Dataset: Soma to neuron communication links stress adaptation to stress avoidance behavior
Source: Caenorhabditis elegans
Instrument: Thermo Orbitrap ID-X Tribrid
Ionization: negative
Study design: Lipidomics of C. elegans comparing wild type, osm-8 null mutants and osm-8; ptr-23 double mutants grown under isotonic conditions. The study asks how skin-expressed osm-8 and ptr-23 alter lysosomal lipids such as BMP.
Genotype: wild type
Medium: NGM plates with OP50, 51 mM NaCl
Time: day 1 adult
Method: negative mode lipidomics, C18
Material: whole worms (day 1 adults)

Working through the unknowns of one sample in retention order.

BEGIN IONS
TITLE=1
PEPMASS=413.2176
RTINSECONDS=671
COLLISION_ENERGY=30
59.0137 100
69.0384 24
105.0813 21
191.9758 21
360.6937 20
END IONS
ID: Ion formula probably C21H33O8-. (p = 0.85) The spectrum may be mixed.
Peak formulas, by exact mass: 59.0137 C2H3O2-

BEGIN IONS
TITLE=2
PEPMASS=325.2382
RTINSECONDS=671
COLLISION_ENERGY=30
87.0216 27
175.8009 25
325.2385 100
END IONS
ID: The ion is C19H33O4-. This scan alone may not settle the call. The spectrum may be mixed.

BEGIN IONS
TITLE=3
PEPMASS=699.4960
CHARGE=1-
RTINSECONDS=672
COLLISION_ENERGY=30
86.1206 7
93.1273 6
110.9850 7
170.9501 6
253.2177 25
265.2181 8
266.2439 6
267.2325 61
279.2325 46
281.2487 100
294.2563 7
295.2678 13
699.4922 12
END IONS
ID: C39H72O8P-; most likely C39H73O8P as [M-H]-. No structure assigned. Likely class: Glycerophospholipids. (p = 0.95).
Ranked candidates for C39H73O8P [M-H]-: CCCCCCCC=CCCCCCCCC(=O)OC(COC(=O)CCCCCCCC=CCCCCCCCC)COP(=O)(O)OC 0.21 | CCCCCCCC=CCCCCCCCC(=O)OCC(COP(=O)(O)OC)OC(=O)CCCCCCCC=CCCCCCCCC 0.20 | not listed 0.59
Peak formulas, by exact mass: 699.4922 precursor | 281.2487 C18H33O2- | 279.2325 C18H31O2- | 267.2325 C17H31O2- | 265.2181 C17H29O2- | 253.2177 C16H29O2- | 110.9850 CH4O4P-

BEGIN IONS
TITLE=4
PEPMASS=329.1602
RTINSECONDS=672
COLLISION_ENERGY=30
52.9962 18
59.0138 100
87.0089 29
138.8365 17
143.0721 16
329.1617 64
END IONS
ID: Ion formula probably C16H25O7-. (p = 0.72) The spectrum may be mixed.
Peak formulas, by exact mass: 329.1617 precursor | 143.0721 C7H11O3- | 87.0089 C3H3O3- | 59.0138 C2H3O2-

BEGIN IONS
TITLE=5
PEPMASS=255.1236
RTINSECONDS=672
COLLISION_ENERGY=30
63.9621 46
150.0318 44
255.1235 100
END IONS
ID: Ion formula probably C13H19O5-. This scan alone may not settle the call. The spectrum may be mixed.

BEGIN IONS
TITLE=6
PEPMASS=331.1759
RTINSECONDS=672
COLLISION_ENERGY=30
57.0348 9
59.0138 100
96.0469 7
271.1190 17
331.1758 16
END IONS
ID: Ion formula probably C16H27O7-. (p = 0.62) The spectrum may be mixed.
Peak formulas, by exact mass: 331.1758 precursor | 271.1190 C13H19O6- (C3H8O lost) | 59.0138 C2H3O2- | 57.0348 C3H5O-

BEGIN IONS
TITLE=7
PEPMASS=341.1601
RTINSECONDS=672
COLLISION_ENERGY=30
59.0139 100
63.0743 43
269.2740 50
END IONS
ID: Ion formula probably C17H25O7-. (p = 0.85) The spectrum may be mixed.
Peak formulas, by exact mass: 59.0139 C2H3O2-

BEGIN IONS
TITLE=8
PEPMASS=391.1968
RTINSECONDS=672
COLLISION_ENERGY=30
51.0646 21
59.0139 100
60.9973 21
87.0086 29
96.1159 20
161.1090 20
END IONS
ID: Ion formula probably C18H31O9-. (p = 0.76).
Peak formulas, by exact mass: 87.0086 C3H3O3- | 59.0139 C2H3O2-
